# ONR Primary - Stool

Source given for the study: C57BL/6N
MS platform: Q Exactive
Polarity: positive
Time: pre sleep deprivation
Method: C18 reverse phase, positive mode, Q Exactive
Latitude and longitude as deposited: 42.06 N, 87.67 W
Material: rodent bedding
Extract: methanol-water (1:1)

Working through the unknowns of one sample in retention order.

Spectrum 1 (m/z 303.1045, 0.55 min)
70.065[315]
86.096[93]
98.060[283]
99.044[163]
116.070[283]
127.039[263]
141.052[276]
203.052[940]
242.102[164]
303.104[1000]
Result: Neutral losses: C6H10O5 to 141.052. Small ions: 127.039 C6H7O3+, 116.070 C5H10NO2+, 99.044 C5H7O2+, 98.060 C5H8NO+, 86.096 C5H12N+, 70.065 C4H8N+.

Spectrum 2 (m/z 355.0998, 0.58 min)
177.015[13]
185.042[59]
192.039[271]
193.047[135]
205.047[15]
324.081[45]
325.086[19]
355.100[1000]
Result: Tentatively Leonuriside A, COc1cc(O)cc(OC)c1OC1OC(CO)C(O)C(O)C1O or a related isomer (C14H20O9, [M+Na]+). Class: Organooxygen compounds.
Assigned peaks: 355.100: C14H20NaO9+ precursor; 324.081: C13H17NaO8+•; 205.047: C9H10NaO4+; 193.047: C8H10NaO4+; 192.039: C8H9NaO4+•; 185.042: C6H10NaO5+; 177.015: C7H6NaO4+
Candidates for C14H20O9 [M+Na]+, with the chance of each: 32% Leonuriside A, COc1cc(O)cc(OC)c1OC1OC(CO)C(O)C(O)C1O; 16% Koaburaside, COc1cc(OC2OC(CO)C(O)C(O)C2O)cc(OC)c1O; 52% other

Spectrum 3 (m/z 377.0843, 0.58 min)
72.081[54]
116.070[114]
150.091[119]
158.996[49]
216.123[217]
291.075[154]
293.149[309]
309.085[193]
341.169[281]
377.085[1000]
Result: Small ions: 150.091 C9H12NO+, 116.070 C5H10NO2+, 72.081 C4H10N+.

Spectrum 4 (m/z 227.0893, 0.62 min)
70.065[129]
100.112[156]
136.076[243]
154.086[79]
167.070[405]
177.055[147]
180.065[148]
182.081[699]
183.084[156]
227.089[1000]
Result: Small ions: 154.086 C8H12NO2+, 136.076 C8H10NO+, 70.065 C4H8N+.

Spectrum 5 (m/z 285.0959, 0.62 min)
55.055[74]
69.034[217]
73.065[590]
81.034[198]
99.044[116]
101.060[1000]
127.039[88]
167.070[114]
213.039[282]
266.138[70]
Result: Small ions: 127.039 C6H7O3+, 101.060 C5H9O2+, 99.044 C5H7O2+, 81.034 C5H5O+, 73.065 C4H9O+, 69.034 C4H5O+, 55.055 C4H7+. Candidate ion formulas, none certain: C13H17O7+ 0.50.

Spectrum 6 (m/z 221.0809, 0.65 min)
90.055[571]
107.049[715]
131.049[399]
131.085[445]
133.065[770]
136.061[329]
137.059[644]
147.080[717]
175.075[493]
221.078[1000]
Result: Neutral losses: CH2O2 to 175.075, C2H2O3 to 147.080. Small ions: 131.085 C10H11+, 107.049 C7H7O+, 90.055 C3H8NO2+.

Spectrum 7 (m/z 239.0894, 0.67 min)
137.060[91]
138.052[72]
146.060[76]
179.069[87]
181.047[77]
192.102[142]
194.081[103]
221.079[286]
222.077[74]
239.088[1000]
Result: Neutral losses: H2O to 221.079, C2H4O2 to 179.069.

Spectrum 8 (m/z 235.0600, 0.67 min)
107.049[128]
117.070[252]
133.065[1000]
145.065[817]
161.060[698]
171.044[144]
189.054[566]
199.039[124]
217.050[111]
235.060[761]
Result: C12H11O5+; most likely C12H10O5 as [M+H]+. No structure assigned.
Assigned peaks: 235.060: C12H11O5+ precursor; 217.050: C12H9O4+ (H2O lost); 199.039: C12H7O3+ (2 H2O lost); 189.054: C11H9O3+ (CH2O2 lost); 171.044: C11H7O2+ (CH2O2 + H2O lost); 161.060: C10H9O2+ (C2H2O3 lost); 145.065: C10H9O+ (C2H2O4 lost); 133.065: C9H9O+; 117.070: C9H9+; 107.049: C7H7O+

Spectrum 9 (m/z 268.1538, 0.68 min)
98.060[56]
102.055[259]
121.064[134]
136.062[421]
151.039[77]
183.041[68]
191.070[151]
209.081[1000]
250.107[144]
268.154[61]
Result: Best ion formula, uncertain: C14H22NO4+.
Assigned peaks: 268.154: C14H22NO4+ precursor; 209.081: C11H13O4+ (C3H9N lost); 191.070: C11H11O3+ (C3H11NO lost); 151.039: C8H7O3+; 121.064: C8H9O+; 102.055: C4H8NO2+; 98.060: C5H8NO+

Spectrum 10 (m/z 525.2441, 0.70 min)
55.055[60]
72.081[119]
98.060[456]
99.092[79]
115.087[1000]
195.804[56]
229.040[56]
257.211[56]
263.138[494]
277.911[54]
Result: Small ions: 115.087 C5H11N2O+, 99.092 C5H11N2+, 98.060 C5H8NO+, 72.081 C4H10N+, 55.055 C4H7+.

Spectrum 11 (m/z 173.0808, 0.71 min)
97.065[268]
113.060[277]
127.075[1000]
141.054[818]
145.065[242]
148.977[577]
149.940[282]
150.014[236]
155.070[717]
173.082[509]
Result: C8H13O4+; most likely C8H12O4 as [M+H]+. No structure assigned.
Assigned peaks: 173.082: C8H13O4+ precursor; 155.070: C8H11O3+ (H2O lost); 141.054: C7H9O3+ (CH4O lost); 127.075: C7H11O2+ (CH2O2 lost); 113.060: C6H9O2+ (C2H4O2 lost); 97.065: C6H9O+ (C2H4O3 lost)

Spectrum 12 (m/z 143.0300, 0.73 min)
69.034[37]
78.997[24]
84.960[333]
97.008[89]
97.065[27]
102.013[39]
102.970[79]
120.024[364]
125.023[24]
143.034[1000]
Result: Unassigned.

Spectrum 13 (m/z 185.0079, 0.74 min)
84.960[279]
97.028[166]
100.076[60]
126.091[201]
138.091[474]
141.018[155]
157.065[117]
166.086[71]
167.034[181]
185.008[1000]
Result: Neutral losses: CO2 to 141.018. Small ions: 141.018 C6H5O4+, 97.028 C5H5O2+.

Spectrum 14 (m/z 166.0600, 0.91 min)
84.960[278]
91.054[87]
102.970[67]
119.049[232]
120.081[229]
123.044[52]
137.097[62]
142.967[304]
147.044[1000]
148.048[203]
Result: Small ions: 123.044 C7H7O2+.

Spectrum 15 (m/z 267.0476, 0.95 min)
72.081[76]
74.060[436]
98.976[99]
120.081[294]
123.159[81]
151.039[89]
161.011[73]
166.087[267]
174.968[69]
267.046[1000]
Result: Small ions: 74.060 C3H8NO+.

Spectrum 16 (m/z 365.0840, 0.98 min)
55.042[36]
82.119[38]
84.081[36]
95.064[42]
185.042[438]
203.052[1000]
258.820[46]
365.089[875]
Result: Candidate ion formulas, none certain: C15H18NaO9+ 0.49; C21H17O4S+ 0.19.

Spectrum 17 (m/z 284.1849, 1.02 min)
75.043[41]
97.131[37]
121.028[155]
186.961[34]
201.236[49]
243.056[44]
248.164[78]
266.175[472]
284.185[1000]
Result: Best ion formula, uncertain: C15H26NO4+.
Assigned peaks: 284.185: C15H26NO4+ precursor; 266.175: C15H24NO3+ (H2O lost); 248.164: C15H22NO2+ (2 H2O lost); 121.028: C7H5O2+

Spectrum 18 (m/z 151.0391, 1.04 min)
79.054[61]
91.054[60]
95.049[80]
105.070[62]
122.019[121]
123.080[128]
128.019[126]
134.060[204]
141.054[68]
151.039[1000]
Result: The ion is C8H7O3+.

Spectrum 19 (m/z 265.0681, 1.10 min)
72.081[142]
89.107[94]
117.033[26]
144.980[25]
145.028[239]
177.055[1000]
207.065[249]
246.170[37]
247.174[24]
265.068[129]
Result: C11H14NaO6+; most likely C11H14O6 as [M+Na]+. No structure assigned. Another ion of the same compound would help confirm this.
Assigned peaks: 265.068: C11H14NaO6+ precursor; 207.065: C11H11O4+ (H3NaO2 lost); 177.055: C10H9O3+ (CH5NaO3 lost); 145.028: C9H5O2+

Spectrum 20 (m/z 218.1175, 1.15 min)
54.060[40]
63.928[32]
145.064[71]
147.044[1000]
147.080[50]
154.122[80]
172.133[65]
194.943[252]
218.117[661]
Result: Best ion formula, uncertain: C13H16NO2+.
Assigned peaks: 218.117: C13H16NO2+ precursor; 147.080: C10H11O+ (C3H5NO lost); 147.044: C9H7O2+ (C4H9N lost); 145.064: C10H9O+ (C3H7NO lost)

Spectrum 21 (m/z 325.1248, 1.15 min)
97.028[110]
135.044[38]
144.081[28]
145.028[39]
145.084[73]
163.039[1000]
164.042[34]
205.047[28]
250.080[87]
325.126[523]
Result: Best ion formula, uncertain: C14H22NaO7+.
Assigned peaks: 325.126: C14H22NaO7+ precursor; 163.039: C9H7O3+; 97.028: C5H5O2+

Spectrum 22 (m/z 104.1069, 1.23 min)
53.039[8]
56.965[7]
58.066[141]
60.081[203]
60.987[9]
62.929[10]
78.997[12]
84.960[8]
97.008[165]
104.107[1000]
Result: Tentatively Choline, C[N+](C)(C)CCO or a related isomer (C5H14NO, [M]+).
Assigned peaks: 104.107: C5H14NO+ precursor; 60.081: C3H10N+ (C2H4O lost); 58.066: C3H8N+ (C2H6O lost)
Candidates for C5H14NO [M]+, with the chance of each: 46% Choline, C[N+](C)(C)CCO; 54% other

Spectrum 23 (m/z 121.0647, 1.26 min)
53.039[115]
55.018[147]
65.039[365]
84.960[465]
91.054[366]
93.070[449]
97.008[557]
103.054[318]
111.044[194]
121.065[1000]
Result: The ion is C8H9O+.
Assigned peaks: 121.065: C8H9O+ precursor; 103.054: C8H7+ (H2O lost); 93.070: C7H9+ (CO lost); 91.054: C7H7+ (CH2O lost); 65.039: C5H5+ (C3H4O lost); 55.018: C3H3O+ (C5H6 lost); 53.039: C4H5+ (C4H4O lost)

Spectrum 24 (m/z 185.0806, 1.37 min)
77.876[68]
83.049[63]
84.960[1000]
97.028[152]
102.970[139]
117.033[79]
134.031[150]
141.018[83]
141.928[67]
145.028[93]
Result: The ion is C9H13O4+. This scan alone may not settle the call.

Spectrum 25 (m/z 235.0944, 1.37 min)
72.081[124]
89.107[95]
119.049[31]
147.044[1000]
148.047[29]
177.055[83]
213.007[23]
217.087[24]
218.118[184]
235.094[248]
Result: Small ions: 89.107 C4H13N2+, 72.081 C4H10N+.

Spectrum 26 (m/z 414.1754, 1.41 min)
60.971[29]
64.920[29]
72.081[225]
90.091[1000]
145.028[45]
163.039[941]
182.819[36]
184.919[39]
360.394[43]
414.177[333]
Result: C19H28NO9+; most likely C19H27NO9 as [M+H]+. No structure assigned.
Assigned peaks: 414.177: C19H28NO9+ precursor; 163.039: C9H7O3+; 145.028: C9H5O2+; 90.091: C4H12NO+; 72.081: C4H10N+

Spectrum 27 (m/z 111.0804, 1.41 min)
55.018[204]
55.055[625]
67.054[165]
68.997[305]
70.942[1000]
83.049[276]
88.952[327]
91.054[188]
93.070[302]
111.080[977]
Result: Best ion formula, uncertain: C7H11O+.

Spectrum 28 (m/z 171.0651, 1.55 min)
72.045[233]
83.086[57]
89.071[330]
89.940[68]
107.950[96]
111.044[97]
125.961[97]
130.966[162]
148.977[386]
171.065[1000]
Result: Best ion formula, uncertain: C8H11O4+.

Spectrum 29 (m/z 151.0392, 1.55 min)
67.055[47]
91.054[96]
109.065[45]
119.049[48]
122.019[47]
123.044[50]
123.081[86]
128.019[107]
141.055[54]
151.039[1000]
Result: Best ion formula, uncertain: C8H7O3+.

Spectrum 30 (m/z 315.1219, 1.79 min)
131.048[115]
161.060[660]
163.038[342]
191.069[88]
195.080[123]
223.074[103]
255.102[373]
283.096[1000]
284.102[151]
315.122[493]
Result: Neutral losses: CH4O to 283.096, C2H4O2 to 255.102. Candidate ion formulas, none certain: C18H19O5+ 0.81. Top candidate: [M+H]+ of C18H18O5. Assuming C18H19O5+: fragments: 283.096 C17H15O4+, 255.102 C16H15O3+, 195.080 C14H11O+, 163.038 C9H7O3+, 161.060 C10H9O2+, 131.048 C9H7O+.

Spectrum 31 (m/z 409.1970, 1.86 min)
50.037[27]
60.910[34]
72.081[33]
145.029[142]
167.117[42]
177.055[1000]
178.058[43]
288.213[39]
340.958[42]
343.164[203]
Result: Best ion formula, uncertain: C20H29N2O7+. Another ion of the same compound would help confirm this.
Assigned peaks: 343.164: C19H23N2O4+ (CH6O3 lost); 177.055: C10H9O3+; 167.117: C9H15N2O+; 145.029: C9H5O2+

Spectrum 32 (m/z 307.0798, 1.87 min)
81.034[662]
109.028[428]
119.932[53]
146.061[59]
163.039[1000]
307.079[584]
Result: Small ions: 109.028 C6H5O2+, 81.034 C5H5O+. Candidate ion formulas, none certain: C9H16N4O6P+ 0.11.

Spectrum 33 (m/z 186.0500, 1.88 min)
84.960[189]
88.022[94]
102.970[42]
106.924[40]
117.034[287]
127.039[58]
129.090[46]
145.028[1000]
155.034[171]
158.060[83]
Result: Unassigned.

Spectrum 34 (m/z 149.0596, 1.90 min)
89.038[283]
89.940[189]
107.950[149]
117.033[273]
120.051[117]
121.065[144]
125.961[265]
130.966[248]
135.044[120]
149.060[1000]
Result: The ion is C9H9O2+.
